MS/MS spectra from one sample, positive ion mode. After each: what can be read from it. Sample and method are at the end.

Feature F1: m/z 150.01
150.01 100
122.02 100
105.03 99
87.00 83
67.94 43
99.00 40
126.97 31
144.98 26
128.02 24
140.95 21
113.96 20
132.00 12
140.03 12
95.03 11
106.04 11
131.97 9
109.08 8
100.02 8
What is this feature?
Reads as magnesium adduct ion (MgC4H7O3Na+). Elutes at 5.0 min.

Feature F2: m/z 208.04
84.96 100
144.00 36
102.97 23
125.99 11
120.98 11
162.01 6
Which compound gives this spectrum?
Reads as inorganic or metal-containing ion. Elutes at 4.9 min.

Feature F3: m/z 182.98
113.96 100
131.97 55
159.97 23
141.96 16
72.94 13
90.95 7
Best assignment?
Reads as inorganic or metal-containing ion. Elutes at 4.9 min.

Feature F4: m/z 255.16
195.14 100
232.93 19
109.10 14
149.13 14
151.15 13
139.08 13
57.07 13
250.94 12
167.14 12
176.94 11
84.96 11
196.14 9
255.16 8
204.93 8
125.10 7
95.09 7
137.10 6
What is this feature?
C14H23O4+; most likely C14H22O4 as [M+H]+. No structure assigned. Elutes at 4.7 min.

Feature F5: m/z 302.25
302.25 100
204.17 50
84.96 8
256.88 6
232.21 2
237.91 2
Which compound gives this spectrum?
Ion formula probably C20H32NO+. A better scan would help confirm this. Elutes at 4.7 min.

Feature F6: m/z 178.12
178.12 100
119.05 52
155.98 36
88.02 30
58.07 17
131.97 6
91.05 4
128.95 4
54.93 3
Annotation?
Ion formula C11H16NO+; adduct and structure open. Elutes at 4.6 min.

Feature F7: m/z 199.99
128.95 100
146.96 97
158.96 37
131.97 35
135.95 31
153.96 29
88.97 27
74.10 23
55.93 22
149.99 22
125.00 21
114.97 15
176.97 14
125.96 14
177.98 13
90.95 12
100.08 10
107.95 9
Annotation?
Reads as inorganic or metal-containing ion. Elutes at 4.6 min.

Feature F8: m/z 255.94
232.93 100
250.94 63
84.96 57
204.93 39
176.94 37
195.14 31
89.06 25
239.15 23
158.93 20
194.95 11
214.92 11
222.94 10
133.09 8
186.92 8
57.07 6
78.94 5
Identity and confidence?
Reads as inorganic or metal-containing ion. Elutes at 4.8 min.

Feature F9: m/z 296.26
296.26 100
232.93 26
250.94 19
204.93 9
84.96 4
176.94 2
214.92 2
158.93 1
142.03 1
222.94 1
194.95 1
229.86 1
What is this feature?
Reads as inorganic or metal-containing ion. Elutes at 4.9 min.

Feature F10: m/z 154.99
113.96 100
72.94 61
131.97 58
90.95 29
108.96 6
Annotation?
Reads as inorganic or metal-containing ion. Elutes at 4.8 min.

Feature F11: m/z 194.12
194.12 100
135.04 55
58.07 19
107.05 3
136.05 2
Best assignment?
Tentatively (4-carboxyphenyl)methyl-trimethylazanium, C[N+](C)(C)Cc1ccc(C(=O)O)cc1 (C11H16NO2, [M]+). Elutes at 4.6 min.
Ranked candidates for C11H16NO2 [M]+: 58% (4-carboxyphenyl)methyl-trimethylazanium, C[N+](C)(C)Cc1ccc(C(=O)O)cc1 | 6% (3-carboxyphenyl)methyl-trimethylazanium, C[N+](C)(C)Cc1cccc(C(=O)O)c1 | 36% not listed

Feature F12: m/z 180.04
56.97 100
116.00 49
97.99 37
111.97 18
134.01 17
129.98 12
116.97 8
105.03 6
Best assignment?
Reads as calcium adduct ion (CaC6H10N3O+). Elutes at 4.8 min.

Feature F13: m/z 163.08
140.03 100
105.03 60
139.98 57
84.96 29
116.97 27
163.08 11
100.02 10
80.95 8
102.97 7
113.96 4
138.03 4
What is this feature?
Ion formula probably C10H11O2+. Elutes at 4.6 min.

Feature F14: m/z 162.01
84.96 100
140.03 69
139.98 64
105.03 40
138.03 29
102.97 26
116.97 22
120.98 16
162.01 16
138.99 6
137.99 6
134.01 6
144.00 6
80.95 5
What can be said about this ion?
Reads as inorganic or metal-containing ion. Elutes at 4.9 min.

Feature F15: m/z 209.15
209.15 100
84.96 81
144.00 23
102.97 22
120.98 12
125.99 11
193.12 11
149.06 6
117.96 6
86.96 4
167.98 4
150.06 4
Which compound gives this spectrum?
Ion formula probably C13H21O2+. A better scan would help confirm this. Elutes at 5.0 min.

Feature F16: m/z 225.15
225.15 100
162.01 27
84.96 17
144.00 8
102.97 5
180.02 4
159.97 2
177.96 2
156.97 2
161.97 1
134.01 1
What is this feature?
Ion formula probably C13H21O3+. A better scan would help confirm this. Elutes at 4.7 min.

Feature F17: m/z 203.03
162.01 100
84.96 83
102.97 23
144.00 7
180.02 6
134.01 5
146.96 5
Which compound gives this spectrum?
Reads as calcium adduct ion (CaC5H11N2O4+). Elutes at 4.7 min.

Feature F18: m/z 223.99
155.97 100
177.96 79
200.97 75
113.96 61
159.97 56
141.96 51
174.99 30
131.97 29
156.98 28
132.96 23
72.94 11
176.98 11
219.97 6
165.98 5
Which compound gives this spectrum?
Reads as inorganic or metal-containing ion. Elutes at 4.6 min.

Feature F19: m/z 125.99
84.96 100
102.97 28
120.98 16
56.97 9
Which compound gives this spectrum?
Reads as calcium adduct ion (CaC3H4NO2+). Elutes at 4.7 min.

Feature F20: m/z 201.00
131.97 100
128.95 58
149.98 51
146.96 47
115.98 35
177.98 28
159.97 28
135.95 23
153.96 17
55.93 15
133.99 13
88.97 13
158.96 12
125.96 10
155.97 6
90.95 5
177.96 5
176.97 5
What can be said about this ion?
Reads as inorganic or metal-containing ion. Elutes at 4.6 min.

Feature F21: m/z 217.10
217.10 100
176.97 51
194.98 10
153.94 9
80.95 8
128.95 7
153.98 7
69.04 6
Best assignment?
Reads as inorganic or metal-containing ion. Elutes at 5.1 min.

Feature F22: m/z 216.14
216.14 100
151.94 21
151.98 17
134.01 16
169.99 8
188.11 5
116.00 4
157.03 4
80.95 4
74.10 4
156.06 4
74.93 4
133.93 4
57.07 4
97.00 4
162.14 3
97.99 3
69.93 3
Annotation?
Ion formula C14H18NO+; adduct and structure open. A better scan would help confirm this. Elutes at 5.1 min.

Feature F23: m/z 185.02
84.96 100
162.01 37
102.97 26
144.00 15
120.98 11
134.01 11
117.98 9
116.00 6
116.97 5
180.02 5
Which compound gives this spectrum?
Reads as inorganic or metal-containing ion. Elutes at 4.9 min.

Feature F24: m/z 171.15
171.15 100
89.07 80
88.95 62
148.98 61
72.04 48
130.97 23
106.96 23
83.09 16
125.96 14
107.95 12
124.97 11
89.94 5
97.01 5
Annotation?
C9H19N2O+; most likely C9H18N2O as [M+H]+. No structure assigned. Elutes at 5.0 min.

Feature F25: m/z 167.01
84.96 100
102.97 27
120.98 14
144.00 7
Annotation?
Reads as inorganic or metal-containing ion. Elutes at 4.9 min.

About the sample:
Acquired on: Q Exactive
This injection: run type: blank
Project: SEED - Saliva Dataset
